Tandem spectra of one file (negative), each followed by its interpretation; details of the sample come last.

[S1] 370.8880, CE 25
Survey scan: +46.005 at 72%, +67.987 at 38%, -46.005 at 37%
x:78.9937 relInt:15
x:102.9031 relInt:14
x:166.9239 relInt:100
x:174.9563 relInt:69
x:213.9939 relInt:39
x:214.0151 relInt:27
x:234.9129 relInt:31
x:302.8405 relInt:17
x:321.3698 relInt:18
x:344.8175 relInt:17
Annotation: Reads as inorganic or metal-containing ion. Elutes at 23.6 min.

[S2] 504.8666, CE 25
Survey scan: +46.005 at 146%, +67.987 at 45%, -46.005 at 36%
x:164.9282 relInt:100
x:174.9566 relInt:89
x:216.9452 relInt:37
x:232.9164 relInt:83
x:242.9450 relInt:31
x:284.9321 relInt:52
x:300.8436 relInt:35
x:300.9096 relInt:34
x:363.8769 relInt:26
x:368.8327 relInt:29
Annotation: Reads as inorganic or metal-containing ion. Elutes at 23.5 min.

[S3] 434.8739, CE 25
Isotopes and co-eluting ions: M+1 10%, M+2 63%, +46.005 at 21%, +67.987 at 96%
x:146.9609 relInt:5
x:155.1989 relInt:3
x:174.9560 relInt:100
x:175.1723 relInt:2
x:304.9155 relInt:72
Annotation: Reads as inorganic or metal-containing ion. Elutes at 23.5 min.

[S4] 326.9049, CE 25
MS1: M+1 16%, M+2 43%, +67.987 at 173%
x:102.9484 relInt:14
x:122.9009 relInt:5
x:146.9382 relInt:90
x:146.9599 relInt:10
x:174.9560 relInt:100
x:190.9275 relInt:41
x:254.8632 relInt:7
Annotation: Reads as inorganic or metal-containing ion. Elutes at 23.5 min.

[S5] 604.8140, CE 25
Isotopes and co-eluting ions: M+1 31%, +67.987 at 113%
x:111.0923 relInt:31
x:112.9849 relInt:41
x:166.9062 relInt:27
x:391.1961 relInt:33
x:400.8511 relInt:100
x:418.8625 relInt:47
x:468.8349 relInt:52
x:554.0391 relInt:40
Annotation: Reads as inorganic or metal-containing ion. Elutes at 23.5 min.

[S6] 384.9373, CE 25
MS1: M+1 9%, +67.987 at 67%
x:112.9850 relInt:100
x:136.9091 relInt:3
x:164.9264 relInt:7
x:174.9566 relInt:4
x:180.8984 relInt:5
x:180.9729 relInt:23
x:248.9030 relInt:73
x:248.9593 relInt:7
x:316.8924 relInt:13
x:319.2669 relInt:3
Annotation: Reads as inorganic or metal-containing ion. Elutes at 23.5 min.

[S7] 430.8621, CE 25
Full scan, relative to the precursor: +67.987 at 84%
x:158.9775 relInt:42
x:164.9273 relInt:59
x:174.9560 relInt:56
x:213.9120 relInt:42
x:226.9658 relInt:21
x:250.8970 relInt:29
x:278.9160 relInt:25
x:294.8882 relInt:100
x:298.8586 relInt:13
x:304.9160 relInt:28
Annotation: Reads as inorganic or metal-containing ion. Elutes at 23.5 min.

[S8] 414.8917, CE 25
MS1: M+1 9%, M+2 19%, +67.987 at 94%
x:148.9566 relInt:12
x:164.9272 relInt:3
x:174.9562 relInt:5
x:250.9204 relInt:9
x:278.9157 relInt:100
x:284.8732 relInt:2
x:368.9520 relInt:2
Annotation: Reads as inorganic or metal-containing ion. Elutes at 23.6 min.

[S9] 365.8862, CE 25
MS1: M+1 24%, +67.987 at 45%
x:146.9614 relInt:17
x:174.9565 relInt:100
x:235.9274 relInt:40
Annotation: Reads as inorganic or metal-containing ion. Elutes at 23.5 min.

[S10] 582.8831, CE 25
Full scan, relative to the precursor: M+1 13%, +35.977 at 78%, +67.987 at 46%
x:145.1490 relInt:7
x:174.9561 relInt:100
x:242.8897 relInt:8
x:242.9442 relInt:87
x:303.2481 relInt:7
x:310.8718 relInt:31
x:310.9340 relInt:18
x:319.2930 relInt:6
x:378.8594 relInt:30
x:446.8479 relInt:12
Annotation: Reads as inorganic or metal-containing ion. Elutes at 23.6 min.

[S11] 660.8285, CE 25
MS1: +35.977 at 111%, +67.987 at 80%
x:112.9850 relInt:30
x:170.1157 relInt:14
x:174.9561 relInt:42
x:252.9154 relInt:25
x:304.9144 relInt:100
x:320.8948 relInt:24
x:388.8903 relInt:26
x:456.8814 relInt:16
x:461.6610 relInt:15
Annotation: Reads as inorganic or metal-containing ion. Elutes at 23.5 min.

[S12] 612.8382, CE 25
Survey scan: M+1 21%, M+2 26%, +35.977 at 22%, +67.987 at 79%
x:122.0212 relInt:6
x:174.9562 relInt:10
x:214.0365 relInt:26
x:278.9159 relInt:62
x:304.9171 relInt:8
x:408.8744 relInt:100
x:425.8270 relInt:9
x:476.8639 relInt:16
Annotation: Reads as inorganic or metal-containing ion. Elutes at 23.6 min.

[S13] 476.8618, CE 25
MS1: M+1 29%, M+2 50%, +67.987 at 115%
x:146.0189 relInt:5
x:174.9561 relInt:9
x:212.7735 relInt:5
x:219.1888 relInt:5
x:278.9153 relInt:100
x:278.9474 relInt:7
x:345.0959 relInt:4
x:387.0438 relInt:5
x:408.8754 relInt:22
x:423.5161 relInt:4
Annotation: Reads as inorganic or metal-containing ion. Elutes at 23.6 min.

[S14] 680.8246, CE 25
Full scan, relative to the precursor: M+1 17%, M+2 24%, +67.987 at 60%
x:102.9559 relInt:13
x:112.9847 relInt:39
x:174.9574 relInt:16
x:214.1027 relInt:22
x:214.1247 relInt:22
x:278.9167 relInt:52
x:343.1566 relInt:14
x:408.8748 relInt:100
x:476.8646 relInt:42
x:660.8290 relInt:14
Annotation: Reads as inorganic or metal-containing ion. Elutes at 23.4 min.

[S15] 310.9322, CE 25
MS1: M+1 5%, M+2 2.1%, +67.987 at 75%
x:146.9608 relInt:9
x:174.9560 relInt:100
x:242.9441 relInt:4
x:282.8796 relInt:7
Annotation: Reads as inorganic or metal-containing ion. Elutes at 23.5 min.

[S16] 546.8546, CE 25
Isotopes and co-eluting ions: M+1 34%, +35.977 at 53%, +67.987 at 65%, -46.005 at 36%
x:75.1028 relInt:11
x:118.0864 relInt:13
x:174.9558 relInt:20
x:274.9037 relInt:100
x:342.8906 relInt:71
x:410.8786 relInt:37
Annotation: Reads as inorganic or metal-containing ion. Elutes at 23.6 min.

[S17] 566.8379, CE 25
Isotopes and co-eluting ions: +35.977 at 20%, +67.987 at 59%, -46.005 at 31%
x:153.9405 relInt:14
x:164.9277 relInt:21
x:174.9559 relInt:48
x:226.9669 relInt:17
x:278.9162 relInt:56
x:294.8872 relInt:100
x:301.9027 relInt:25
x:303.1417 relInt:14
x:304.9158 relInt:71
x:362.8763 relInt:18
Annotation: Reads as inorganic or metal-containing ion. Elutes at 23.5 min.

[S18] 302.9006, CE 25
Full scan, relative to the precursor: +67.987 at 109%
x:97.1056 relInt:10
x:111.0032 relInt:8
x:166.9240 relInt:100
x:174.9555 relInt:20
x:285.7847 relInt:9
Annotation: Reads as inorganic or metal-containing ion. Elutes at 23.4 min.

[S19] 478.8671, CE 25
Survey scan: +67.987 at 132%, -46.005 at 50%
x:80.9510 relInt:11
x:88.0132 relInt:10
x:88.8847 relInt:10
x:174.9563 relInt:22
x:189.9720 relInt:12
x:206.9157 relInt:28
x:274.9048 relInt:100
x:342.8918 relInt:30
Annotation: Reads as inorganic or metal-containing ion. Elutes at 23.5 min.

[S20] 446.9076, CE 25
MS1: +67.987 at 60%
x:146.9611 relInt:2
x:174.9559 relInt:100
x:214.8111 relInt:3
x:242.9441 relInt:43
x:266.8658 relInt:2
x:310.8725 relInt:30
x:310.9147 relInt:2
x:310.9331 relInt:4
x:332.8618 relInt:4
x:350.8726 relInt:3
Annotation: Reads as inorganic or metal-containing ion. Elutes at 23.4 min.

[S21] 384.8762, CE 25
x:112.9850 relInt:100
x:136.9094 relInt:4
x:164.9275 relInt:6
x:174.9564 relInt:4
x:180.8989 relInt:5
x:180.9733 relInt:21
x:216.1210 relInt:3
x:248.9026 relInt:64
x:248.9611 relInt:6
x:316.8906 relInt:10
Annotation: Reads as inorganic or metal-containing ion. The spectrum may be mixed. Elutes at 23.5 min.

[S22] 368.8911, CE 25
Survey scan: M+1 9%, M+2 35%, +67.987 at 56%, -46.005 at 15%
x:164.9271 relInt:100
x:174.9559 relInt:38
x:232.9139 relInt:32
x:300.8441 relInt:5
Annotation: Reads as inorganic or metal-containing ion. Elutes at 23.6 min.

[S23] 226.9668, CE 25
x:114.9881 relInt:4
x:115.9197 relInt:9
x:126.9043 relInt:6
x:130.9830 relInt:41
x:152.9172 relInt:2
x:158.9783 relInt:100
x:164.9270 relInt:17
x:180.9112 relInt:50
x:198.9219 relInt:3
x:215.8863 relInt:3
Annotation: Reads as inorganic or metal-containing ion. The spectrum may be mixed. Elutes at 23.5 min.

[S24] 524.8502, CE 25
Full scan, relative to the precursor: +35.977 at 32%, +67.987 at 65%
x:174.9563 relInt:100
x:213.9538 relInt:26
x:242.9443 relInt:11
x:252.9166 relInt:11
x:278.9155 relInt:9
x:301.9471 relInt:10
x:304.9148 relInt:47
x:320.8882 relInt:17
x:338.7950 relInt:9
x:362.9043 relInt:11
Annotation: Reads as inorganic or metal-containing ion. Elutes at 23.6 min.

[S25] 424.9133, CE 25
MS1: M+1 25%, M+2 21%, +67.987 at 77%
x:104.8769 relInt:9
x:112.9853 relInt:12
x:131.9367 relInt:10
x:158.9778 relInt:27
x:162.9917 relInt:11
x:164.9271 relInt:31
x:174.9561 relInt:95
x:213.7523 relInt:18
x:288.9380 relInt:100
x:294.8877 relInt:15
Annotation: Reads as inorganic or metal-containing ion. Elutes at 23.6 min.

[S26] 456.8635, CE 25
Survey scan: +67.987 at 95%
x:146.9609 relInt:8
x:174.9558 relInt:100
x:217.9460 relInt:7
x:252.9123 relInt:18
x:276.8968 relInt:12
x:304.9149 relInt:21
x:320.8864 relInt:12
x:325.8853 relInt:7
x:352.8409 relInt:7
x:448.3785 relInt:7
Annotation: Reads as inorganic or metal-containing ion. Elutes at 23.5 min.

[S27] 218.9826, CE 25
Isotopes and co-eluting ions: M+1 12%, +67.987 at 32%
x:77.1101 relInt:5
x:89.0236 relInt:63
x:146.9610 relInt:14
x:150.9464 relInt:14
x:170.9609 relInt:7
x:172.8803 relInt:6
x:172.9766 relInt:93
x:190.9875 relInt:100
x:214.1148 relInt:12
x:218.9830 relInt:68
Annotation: Reads as inorganic or metal-containing ion. Elutes at 23.6 min.

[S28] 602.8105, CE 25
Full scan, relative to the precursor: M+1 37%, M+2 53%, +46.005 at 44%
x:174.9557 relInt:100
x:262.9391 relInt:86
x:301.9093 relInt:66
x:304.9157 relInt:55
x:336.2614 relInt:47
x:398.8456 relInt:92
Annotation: Reads as inorganic or metal-containing ion. Elutes at 23.6 min.

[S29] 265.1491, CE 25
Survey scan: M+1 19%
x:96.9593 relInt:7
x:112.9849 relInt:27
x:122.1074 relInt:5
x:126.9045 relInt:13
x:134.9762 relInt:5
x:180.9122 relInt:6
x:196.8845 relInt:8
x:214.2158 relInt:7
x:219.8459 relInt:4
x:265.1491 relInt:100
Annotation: Reads as inorganic or metal-containing ion. Elutes at 23.5 min.

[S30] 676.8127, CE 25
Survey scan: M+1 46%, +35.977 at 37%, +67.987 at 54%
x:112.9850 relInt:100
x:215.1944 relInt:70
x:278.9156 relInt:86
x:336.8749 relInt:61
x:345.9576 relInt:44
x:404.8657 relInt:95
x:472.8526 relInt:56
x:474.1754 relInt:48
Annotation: Reads as inorganic or metal-containing ion. A better scan would help confirm this. Elutes at 23.5 min.

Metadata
Organism or sample type: Homo sapiens
MS platform: ABI Sciex 6600 TripleTOF
Preparation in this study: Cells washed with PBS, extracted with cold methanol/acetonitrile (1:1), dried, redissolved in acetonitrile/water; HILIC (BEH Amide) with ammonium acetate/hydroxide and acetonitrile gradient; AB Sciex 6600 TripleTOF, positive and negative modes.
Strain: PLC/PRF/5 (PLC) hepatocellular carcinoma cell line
Material: Cultured cells
Genotype: wild type
Run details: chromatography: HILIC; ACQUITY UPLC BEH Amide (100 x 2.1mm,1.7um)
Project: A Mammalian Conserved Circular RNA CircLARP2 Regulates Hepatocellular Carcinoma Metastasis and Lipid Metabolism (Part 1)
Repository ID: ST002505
